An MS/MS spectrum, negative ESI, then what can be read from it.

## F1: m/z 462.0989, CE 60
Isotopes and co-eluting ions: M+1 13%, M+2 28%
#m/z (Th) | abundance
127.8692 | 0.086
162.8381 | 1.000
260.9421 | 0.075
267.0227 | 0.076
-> Reads as inorganic or metal-containing ion. Estimated probability 0.65. Retention time: 9.3 min.

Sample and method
Species: Rattus norvegicus
Mass spectrometer: Thermo Q Exactive Orbitrap
Time: 2 weeks
Dose: 0.07875 g/kg body weight
Treatment: Rhododendron molle extract
Health: CCl4-induced liver fibrosis
Material: feces
Dataset: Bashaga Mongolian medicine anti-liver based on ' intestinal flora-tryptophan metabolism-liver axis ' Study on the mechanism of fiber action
